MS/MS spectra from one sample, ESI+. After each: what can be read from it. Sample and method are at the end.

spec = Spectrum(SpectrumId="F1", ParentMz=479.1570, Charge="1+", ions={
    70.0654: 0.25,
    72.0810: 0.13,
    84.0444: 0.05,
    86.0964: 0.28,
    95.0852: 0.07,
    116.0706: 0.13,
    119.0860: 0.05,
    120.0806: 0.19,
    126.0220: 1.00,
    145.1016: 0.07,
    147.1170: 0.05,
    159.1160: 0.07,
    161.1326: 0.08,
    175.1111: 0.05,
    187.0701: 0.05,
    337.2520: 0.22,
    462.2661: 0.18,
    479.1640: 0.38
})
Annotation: Likely Diferuloyl putrescine, COc1cc(C=CC(=O)NCCCCNC(=O)C=Cc2ccc(O)c(OC)c2)ccc1O (C24H28N2O6, [M+K]+). Another ion of the same compound would help confirm this. Estimated probability 0.78. RT 193 s.
Assigned peaks: m/z 70.0654 C4H8N+; m/z 72.0810 C4H10N+; m/z 84.0444 C4H6NO+; m/z 86.0964 C5H12N+; m/z 95.0852 C7H11+; m/z 116.0706 C5H10NO2+; m/z 119.0860 C9H11+; m/z 120.0806 C8H10N+; m/z 145.1016 C11H13+; m/z 147.1170 C11H15+; m/z 159.1160 C12H15+; m/z 161.1326 C12H17+; m/z 175.1111 C12H15O+

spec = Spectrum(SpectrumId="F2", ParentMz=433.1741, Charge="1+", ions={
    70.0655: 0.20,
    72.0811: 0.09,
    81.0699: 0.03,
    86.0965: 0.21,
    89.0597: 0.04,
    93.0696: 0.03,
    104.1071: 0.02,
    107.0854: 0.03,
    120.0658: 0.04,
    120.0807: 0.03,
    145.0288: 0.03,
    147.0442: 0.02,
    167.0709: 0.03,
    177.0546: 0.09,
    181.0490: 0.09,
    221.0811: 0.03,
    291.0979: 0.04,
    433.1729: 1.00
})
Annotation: [M+Na]+ of C23H26N2O5; best candidate, uncertain: COc1cc(C=CC(=O)NCCCCNC(=O)C=Cc2ccc(O)cc2)ccc1O. Another ion of the same compound would help confirm this. Estimated probability 0.57. RT 194 s.
Assigned peaks: m/z 70.0655 C4H8N+; m/z 72.0811 C4H10N+; m/z 81.0699 C6H9+; m/z 86.0965 C5H12N+; m/z 93.0696 C7H9+; m/z 104.1071 C5H14NO+; m/z 107.0854 C8H11+; m/z 120.0658 C4H10NO3+; m/z 120.0807 C8H10N+; m/z 145.0288 C9H5O2+; m/z 147.0442 C9H7O2+; m/z 167.0709 C9H11O3+; m/z 177.0546 C10H9O3+; m/z 181.0490 C9H9O4+; m/z 221.0811 C12H13O4+; m/z 433.1729 precursor

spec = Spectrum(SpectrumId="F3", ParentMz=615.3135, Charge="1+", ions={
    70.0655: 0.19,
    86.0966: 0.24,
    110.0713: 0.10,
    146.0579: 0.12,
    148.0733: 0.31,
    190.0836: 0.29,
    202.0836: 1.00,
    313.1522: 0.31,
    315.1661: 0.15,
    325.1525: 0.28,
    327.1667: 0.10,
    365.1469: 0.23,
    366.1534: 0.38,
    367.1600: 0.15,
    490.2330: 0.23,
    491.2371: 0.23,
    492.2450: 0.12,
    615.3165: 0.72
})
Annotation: [M+Na]+ of C33H44N4O6; best candidate, uncertain: Urobilinogen, CCC1=C(C)C(Cc2[nH]c(Cc3[nH]c(CC4NC(=O)C(C)=C4CC)c(C)c3CCC(=O)O)c(CCC(=O)O)c2C)NC1=O. Estimated probability 0.63. RT 194 s.
Assigned peaks: m/z 70.0655 C4H8N+; m/z 86.0966 C5H12N+; m/z 110.0713 C5H8N3+; m/z 146.0579 C7H9NNaO+; m/z 148.0733 C7H11NNaO+; m/z 190.0836 C9H13NNaO2+; m/z 202.0836 C10H13NNaO2+; m/z 491.2371 C26H34N3NaO5+•; m/z 492.2450 C26H35N3NaO5+ loss of C7H9NO; m/z 615.3165 precursor
Candidates for C33H44N4O6 [M+Na]+, with the chance of each: Urobilinogen, CCC1=C(C)C(Cc2[nH]c(Cc3[nH]c(CC4NC(=O)C(C)=C4CC)c(C)c3CCC(=O)O)c(CCC(=O)O)c2C)NC1=O 0.63; CCC1=C(C)C(Cc2[nH]c(Cc3[nH]c(CC4NC(=O)C(CC)=C4C)c(C)c3CCC(=O)O)c(CCC(=O)O)c2C)NC1=O 0.04; none of these 0.33

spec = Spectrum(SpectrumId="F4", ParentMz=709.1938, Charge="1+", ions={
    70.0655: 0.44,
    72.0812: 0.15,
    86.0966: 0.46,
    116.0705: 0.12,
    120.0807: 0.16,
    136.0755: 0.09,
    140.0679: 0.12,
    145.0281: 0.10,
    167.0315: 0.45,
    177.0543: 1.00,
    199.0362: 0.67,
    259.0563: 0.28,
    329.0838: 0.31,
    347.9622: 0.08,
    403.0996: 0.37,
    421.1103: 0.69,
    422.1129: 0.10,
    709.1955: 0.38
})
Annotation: Fragments with one fitting formula: 120.0807 C8H10N+, 116.0705 C5H10NO2+, 86.0966 C5H12N+, 72.0812 C4H10N+, 70.0655 C4H8N+. Often a marker: 120.0807 (phenylalanine immonium), 86.0966 (leucine or isoleucine immonium), 70.0655 (proline immonium); isomers are possible. No formula scored well. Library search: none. RT 194 s.

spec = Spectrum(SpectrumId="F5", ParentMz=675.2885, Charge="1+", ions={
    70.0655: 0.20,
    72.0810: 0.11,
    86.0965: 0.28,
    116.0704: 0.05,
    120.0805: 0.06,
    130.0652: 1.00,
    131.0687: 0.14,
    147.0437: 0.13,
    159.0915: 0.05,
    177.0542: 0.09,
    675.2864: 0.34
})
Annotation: Fragments with one fitting formula: 130.0652 C9H8N+, 120.0805 C8H10N+, 116.0704 C5H10NO2+, 86.0965 C5H12N+, 72.0810 C4H10N+, 70.0655 C4H8N+. Often a marker: 130.0652 (indole methylene), 86.0965 (leucine or isoleucine immonium), 70.0655 (proline immonium); isomers are possible. No formula scored well. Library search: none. RT 195 s.

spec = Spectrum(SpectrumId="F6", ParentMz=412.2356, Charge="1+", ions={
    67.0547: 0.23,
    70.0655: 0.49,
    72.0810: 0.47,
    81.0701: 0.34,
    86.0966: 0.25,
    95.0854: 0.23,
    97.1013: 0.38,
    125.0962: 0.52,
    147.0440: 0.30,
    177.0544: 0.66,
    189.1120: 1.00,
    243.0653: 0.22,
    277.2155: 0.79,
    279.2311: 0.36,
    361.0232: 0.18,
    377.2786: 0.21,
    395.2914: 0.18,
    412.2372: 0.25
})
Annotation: Fragments with one fitting formula: 125.0962 C8H13O+, 97.1013 C7H13+, 95.0854 C7H11+, 86.0966 C5H12N+, 81.0701 C6H9+, 72.0810 C4H10N+, 70.0655 C4H8N+, 67.0547 C5H7+. Often a marker: 86.0966 (leucine or isoleucine immonium), 70.0655 (proline immonium); isomers are possible. No formula scored well. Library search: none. RT 195 s.

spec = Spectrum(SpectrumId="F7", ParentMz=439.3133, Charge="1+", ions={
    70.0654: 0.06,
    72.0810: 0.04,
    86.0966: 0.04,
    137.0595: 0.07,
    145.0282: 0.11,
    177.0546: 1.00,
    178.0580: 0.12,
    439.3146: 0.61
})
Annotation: Likely formula C22H44N2O5 ([M+Na]+, ion C22H44N2NaO5+). Another ion of the same compound would help confirm this. Estimated probability 0.79. RT 196 s.
Assigned peaks: m/z 70.0654 C4H8N+; m/z 72.0810 C4H10N+; m/z 86.0966 C5H12N+; m/z 137.0595 C8H9O2+; m/z 145.0282 C9H5O2+; m/z 177.0546 C10H9O3+; m/z 439.3146 precursor

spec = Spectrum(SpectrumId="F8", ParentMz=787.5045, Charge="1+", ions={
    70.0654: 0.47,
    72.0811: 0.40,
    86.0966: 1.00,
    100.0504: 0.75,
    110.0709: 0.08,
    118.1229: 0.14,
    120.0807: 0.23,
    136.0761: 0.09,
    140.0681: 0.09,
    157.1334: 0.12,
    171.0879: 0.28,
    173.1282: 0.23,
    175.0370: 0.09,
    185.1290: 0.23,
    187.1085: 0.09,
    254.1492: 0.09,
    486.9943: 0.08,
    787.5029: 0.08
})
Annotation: Fragments with one fitting formula: 136.0761 C8H10NO+, 120.0807 C8H10N+, 118.1229 C6H16NO+, 110.0709 C5H8N3+, 86.0966 C5H12N+, 72.0811 C4H10N+, 70.0654 C4H8N+. Often a marker: 120.0807 (phenylalanine immonium), 86.0966 (leucine or isoleucine immonium), 70.0654 (proline immonium); isomers are possible. No formula scored well. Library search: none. RT 196 s.

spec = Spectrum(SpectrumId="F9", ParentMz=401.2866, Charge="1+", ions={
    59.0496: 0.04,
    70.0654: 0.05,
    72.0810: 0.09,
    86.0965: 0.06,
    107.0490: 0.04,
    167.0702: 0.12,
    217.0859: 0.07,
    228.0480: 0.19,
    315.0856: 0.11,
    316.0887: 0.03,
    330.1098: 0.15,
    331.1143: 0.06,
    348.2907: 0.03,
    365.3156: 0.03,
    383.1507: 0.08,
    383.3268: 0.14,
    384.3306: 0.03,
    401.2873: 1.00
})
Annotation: Fragments with one fitting formula: 86.0965 C5H12N+, 72.0810 C4H10N+, 70.0654 C4H8N+, 59.0496 C3H7O+. Often a marker: 86.0965 (leucine or isoleucine immonium), 70.0654 (proline immonium); isomers are possible. No formula scored well. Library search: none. RT 197 s.

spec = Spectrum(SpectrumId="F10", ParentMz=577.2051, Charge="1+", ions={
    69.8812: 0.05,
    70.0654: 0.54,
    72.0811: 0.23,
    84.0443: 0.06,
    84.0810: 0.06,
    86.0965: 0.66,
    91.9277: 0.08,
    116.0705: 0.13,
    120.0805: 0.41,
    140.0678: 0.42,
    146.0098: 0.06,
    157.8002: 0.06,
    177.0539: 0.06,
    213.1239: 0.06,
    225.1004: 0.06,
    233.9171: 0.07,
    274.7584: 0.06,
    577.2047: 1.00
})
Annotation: Fragments with one fitting formula: 120.0805 C8H10N+, 116.0705 C5H10NO2+, 86.0965 C5H12N+, 84.0810 C5H10N+, 84.0443 C4H6NO+, 72.0811 C4H10N+, 70.0654 C4H8N+. Often a marker: 120.0805 (phenylalanine immonium), 86.0965 (leucine or isoleucine immonium), 70.0654 (proline immonium); isomers are possible. No formula scored well. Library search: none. RT 197 s.

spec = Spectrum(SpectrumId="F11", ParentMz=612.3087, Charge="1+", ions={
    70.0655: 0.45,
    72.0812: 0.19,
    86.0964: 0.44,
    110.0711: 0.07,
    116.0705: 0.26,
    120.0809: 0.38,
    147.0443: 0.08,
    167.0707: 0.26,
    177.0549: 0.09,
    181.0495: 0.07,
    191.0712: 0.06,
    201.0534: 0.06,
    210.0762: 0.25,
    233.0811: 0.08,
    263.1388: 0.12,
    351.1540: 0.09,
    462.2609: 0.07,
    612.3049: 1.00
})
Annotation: Fragments with one fitting formula: 120.0809 C8H10N+, 116.0705 C5H10NO2+, 110.0711 C5H8N3+, 86.0964 C5H12N+, 72.0812 C4H10N+, 70.0655 C4H8N+. Often a marker: 120.0809 (phenylalanine immonium), 86.0964 (leucine or isoleucine immonium), 70.0655 (proline immonium); isomers are possible. No formula scored well. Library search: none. RT 198 s.

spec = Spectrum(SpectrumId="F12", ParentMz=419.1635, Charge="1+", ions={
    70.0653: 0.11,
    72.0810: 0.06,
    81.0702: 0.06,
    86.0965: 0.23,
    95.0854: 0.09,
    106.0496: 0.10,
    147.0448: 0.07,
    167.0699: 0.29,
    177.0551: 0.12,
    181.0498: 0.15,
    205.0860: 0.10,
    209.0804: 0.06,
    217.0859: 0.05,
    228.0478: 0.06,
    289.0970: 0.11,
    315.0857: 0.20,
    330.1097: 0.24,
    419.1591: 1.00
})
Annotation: Fragments with one fitting formula: 106.0496 C3H8NO3+, 95.0854 C7H11+, 86.0965 C5H12N+, 81.0702 C6H9+, 72.0810 C4H10N+, 70.0653 C4H8N+. Often a marker: 86.0965 (leucine or isoleucine immonium), 70.0653 (proline immonium); isomers are possible. No formula scored well. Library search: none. RT 198 s.

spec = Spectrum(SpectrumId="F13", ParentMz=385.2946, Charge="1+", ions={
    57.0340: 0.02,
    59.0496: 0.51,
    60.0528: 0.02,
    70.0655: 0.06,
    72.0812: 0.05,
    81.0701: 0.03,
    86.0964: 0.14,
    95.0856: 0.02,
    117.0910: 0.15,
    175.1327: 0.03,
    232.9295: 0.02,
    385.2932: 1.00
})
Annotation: Fragments with one fitting formula: 86.0964 C5H12N+, 81.0701 C6H9+, 72.0812 C4H10N+, 70.0655 C4H8N+, 59.0496 C3H7O+. Often a marker: 86.0964 (leucine or isoleucine immonium); isomers are possible. No formula scored well. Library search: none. RT 198 s.

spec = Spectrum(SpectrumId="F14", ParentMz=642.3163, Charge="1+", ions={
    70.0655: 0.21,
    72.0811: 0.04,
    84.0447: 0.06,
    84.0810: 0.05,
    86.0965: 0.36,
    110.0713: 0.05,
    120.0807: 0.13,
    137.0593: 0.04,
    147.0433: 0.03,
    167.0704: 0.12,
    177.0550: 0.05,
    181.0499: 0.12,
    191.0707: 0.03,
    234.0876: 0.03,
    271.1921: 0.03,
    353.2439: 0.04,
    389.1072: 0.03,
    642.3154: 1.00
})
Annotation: Best ion formula, uncertain: C35H45N3NaO7+. Another ion of the same compound would help confirm this. Estimated probability 0.57. RT 199 s.
Assigned peaks: m/z 70.0655 C4H8N+; m/z 72.0811 C4H10N+; m/z 84.0447 C4H6NO+; m/z 84.0810 C5H10N+; m/z 86.0965 C5H12N+; m/z 110.0713 C5H8N3+; m/z 120.0807 C8H10N+; m/z 137.0593 C8H9O2+; m/z 147.0433 C9H7O2+; m/z 167.0704 C9H11O3+; m/z 177.0550 C10H9O3+; m/z 181.0499 C9H9O4+; m/z 191.0707 C11H11O3+; m/z 642.3154 precursor

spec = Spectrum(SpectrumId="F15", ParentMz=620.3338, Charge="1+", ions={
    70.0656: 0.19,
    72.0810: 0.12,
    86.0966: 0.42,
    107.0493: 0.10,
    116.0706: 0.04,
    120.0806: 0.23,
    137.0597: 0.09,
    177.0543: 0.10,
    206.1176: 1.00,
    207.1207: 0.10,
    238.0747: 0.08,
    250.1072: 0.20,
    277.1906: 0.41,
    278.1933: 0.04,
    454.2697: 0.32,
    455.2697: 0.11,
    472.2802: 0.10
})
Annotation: Best ion formula, uncertain: C35H46N3O7+. A better scan would help confirm this. Estimated probability 0.70. RT 199 s.
Assigned peaks: m/z 70.0656 C4H8N+; m/z 72.0810 C4H10N+; m/z 86.0966 C5H12N+; m/z 107.0493 C7H7O+; m/z 116.0706 C5H10NO2+; m/z 120.0806 C8H10N+; m/z 137.0597 C8H9O2+; m/z 177.0543 C10H9O3+; m/z 206.1176 C12H16NO2+; m/z 250.1072 C13H16NO4+; m/z 277.1906 C16H25N2O2+; m/z 454.2697 C26H36N3O4+ loss of C9H10O3; m/z 455.2697 C30H35N2O2+ loss of C5H11NO5; m/z 472.2802 C26H38N3O5+ loss of C9H8O2

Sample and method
Source: Mus musculus
Instrument: Q Exactive
Study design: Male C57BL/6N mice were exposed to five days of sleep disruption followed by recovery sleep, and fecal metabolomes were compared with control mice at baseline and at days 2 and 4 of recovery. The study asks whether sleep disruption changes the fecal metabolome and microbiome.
Material: feces
Strain: C57BL/6N
Method: C18 UHPLC, Q Exactive, positive mode
Dataset: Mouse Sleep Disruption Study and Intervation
